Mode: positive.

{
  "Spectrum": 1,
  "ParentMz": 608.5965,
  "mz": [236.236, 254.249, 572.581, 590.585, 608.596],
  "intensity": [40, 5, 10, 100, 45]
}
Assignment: A weak lead: Cer 39:1;O2, C39H77NO3, [M+H]+. Confidence 0.62. Observed at 8.3 min.
Fragment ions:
- 608.596 = C39H78NO3+ (precursor)
- 590.585 = C39H76NO2+ loss of H2O
- 572.581 = C39H74NO+ loss of 2 H2O
- 254.249 = C16H32NO+

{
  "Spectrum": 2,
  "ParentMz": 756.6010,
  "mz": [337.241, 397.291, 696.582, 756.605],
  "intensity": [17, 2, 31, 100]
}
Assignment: Tentative formulas, best first: C43H82NO9+, score 0.08. Losses from the precursor: C2H4O2 to 696.582. Observed at 9.2 min.

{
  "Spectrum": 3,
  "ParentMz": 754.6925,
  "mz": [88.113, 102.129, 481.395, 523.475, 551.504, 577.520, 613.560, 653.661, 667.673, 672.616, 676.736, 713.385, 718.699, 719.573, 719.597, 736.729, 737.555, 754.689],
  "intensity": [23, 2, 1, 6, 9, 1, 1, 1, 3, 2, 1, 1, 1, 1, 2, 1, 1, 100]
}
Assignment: Composition C46H92NO6+; not identified further. Likely class: Glycerolipids. A better scan would help confirm this. Confidence 0.95. Observed at 9.1 min.
Fragment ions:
- 754.689 = C46H92NO6+ (precursor)
- 672.616 = C40H82NO6+ loss of C6H10
- 551.504 = C35H67O4+
- 523.475 = C33H63O4+

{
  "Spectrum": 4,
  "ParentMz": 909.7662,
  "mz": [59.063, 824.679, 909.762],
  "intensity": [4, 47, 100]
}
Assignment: Ion formula probably C57H101N2O6+. Another ion of the same compound would help confirm this. Confidence 0.89. Observed at 9.8 min.
Fragment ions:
- 909.762 = C57H101N2O6+ (precursor)
- 824.679 = C52H90NO6+ loss of C5H11N

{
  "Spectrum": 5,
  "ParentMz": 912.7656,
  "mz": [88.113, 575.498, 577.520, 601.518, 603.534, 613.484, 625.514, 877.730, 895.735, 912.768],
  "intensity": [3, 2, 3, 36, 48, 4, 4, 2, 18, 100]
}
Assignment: Ion formula probably C57H102NO7+. Observed at 9.8 min.
Fragment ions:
- 912.768 = C57H102NO7+ (precursor)
- 895.735 = C57H99O7+ loss of NH3
- 877.730 = C57H97O6+ loss of H2O + NH3
- 613.484 = C39H65O5+
- 603.534 = C39H71O4+
- 601.518 = C39H69O4+
- 577.520 = C37H69O4+

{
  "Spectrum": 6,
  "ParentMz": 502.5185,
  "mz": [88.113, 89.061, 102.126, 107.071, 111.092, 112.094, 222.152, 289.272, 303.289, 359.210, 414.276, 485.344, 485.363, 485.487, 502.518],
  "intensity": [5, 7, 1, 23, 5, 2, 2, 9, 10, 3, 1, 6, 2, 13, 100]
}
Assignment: Small ions: 111.092 C6H11N2+, 107.071 C4H11O3+, 88.113 C5H14N+. Observed at 8.3 min.

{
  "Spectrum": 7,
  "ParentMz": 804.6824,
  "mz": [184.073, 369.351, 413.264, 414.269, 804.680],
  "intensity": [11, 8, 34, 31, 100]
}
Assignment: Ion formula probably C46H95NO7P+. A better scan would help confirm this. Observed at 8.5 min.

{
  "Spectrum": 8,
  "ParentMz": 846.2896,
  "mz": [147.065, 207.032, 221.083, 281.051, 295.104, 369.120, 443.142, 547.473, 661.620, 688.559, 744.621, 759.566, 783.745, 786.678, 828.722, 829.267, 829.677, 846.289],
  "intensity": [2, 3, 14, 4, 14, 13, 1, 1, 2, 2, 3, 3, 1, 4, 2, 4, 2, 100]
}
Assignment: Likely siloxane background ion. Confidence 0.95. Observed at 9.4 min.

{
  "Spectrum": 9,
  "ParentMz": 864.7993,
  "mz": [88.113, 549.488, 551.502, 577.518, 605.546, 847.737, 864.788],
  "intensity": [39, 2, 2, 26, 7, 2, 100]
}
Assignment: Ion formula probably C54H106NO6+. A better scan would help confirm this. Confidence 0.78. Observed at 10.1 min.
Fragment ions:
- 577.518 = C37H69O4+
- 551.502 = C35H67O4+
- 549.488 = C35H65O4+

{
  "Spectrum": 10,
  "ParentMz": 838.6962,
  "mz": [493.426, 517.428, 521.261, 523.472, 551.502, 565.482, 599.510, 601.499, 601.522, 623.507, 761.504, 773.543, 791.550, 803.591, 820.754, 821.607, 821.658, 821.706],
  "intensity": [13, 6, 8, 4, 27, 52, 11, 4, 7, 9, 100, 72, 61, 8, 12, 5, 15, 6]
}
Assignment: Ion formula probably C53H92NO6+. A better scan would help confirm this. Observed at 9.5 min.

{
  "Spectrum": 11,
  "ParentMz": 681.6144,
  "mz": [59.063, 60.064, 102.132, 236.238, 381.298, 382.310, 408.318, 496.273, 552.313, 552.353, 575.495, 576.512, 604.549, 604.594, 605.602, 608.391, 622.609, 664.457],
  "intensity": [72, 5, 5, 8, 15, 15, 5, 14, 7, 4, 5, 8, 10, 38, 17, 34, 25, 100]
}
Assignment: Composition C41H81N2O5+; not identified further. Another ion of the same compound would help confirm this. Observed at 8.5 min.

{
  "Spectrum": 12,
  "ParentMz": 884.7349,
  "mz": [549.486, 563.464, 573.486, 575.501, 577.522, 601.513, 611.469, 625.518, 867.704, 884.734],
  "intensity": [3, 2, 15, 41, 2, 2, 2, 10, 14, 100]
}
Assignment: Ion formula probably C55H98NO7+. Observed at 9.6 min.
Fragment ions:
- 884.734 = C55H98NO7+ (precursor)
- 867.704 = C55H95O7+ loss of NH3
- 625.518 = C41H69O4+
- 611.469 = C39H63O5+
- 577.522 = C37H69O4+
- 575.501 = C37H67O4+
- 573.486 = C37H65O4+
- 549.486 = C35H65O4+

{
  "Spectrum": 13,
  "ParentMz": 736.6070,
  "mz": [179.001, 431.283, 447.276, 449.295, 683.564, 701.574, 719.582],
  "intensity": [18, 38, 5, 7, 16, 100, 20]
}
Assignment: Losses from the precursor: NH3 to 719.582, H2O + NH3 to 701.574. Observed at 9.1 min.

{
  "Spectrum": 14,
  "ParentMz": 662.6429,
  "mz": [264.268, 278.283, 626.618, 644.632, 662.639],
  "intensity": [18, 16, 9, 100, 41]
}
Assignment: A weak lead: Cer 43:2;O2, C43H83NO3, [M+H]+. Confidence 0.59. Observed at 8.6 min.
Fragment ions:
- 662.639 = C43H84NO3+ (precursor)
- 644.632 = C43H82NO2+ loss of H2O
- 278.283 = C19H36N+
- 264.268 = C18H34N+

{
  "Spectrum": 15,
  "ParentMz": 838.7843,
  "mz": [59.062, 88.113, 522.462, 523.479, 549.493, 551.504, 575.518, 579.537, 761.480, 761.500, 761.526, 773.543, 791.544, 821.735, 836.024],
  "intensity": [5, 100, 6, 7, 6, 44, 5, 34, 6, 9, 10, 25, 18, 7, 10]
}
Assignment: Ion formula probably C52H104NO6+. A better scan would help confirm this. Confidence 0.85. Observed at 10.1 min.
Fragment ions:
- 579.537 = C37H71O4+
- 551.504 = C35H67O4+

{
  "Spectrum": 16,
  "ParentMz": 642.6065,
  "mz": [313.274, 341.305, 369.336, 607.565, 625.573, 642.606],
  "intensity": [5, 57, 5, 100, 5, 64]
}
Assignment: Ion formula probably C39H80NO5+. Observed at 8.8 min.
Fragment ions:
- 642.606 = C39H80NO5+ (precursor)
- 607.565 = C39H75O4+ loss of H2O + NH3
- 369.336 = C23H45O3+
- 341.305 = C21H41O3+
- 313.274 = C19H37O3+

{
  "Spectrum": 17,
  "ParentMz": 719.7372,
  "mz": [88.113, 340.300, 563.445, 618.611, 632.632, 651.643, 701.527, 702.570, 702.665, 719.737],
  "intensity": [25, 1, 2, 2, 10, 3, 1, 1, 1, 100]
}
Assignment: Tentative formulas, best first: C47H95N2O2+, score 0.30. Small ions: 88.113 C5H14N+. Observed at 8.6 min.

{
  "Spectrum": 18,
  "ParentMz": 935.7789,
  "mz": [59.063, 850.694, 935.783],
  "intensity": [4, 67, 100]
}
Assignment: Ion formula probably C59H103N2O6+. Another ion of the same compound would help confirm this. Confidence 0.88. Observed at 9.9 min.
Fragment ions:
- 935.783 = C59H103N2O6+ (precursor)
- 850.694 = C54H92NO6+ loss of C5H11N

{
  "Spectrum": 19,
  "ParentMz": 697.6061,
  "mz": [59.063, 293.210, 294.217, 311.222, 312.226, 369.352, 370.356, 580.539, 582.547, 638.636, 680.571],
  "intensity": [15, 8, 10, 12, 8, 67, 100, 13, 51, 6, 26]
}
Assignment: Likely inorganic or metal-containing ion. A better scan would help confirm this. Confidence 0.78. Observed at 8.7 min.

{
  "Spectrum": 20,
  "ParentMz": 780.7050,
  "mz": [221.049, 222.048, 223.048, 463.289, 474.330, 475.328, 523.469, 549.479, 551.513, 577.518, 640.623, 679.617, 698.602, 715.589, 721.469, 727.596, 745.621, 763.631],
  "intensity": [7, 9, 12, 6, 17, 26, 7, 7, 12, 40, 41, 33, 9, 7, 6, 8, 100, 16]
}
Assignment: Composition C48H94NO6+; not identified further. A better scan would help confirm this. Observed at 9.2 min.

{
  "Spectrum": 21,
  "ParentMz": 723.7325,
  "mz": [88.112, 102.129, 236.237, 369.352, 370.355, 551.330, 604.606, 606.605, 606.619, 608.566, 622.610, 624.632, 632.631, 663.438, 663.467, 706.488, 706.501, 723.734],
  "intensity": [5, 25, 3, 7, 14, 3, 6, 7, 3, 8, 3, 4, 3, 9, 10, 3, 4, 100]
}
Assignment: Small ions: 102.129 C6H16N+, 88.112 C5H14N+. Observed at 8.5 min.

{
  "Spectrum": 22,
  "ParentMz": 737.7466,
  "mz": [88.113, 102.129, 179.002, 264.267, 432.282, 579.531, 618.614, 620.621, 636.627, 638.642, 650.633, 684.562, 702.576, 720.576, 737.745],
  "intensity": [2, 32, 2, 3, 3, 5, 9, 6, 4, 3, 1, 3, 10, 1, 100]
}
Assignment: Small ions: 102.129 C6H16N+, 88.113 C5H14N+. Observed at 8.7 min.

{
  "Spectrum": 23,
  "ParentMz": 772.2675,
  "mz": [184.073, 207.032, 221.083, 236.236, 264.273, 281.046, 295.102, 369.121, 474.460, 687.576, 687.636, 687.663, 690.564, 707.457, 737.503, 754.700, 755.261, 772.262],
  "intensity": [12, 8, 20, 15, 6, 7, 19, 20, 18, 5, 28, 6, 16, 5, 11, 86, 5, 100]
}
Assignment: Likely siloxane background ion. A better scan would help confirm this. Confidence 0.93. Observed at 9.1 min.

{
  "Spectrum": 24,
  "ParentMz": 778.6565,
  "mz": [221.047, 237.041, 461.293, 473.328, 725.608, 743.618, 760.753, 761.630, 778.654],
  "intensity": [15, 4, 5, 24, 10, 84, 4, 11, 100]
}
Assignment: Losses from the precursor: NH3 to 761.630, H2O + NH3 to 743.618. Observed at 8.7 min.

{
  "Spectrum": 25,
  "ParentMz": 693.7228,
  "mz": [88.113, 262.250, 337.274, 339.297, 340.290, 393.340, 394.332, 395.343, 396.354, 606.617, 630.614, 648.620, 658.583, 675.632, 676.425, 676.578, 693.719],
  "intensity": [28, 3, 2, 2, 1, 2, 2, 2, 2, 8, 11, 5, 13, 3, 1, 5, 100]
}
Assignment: Likely inorganic or metal-containing ion. A better scan would help confirm this. Confidence 0.78. Observed at 8.6 min.

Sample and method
Sample origin: Homo sapiens
Sample metadata: method: reversed-phase LC-MS, positive mode, QTOF; treatment: peak exercise; clinical group: scleroderma, low risk of PAH; material: plasma
Title: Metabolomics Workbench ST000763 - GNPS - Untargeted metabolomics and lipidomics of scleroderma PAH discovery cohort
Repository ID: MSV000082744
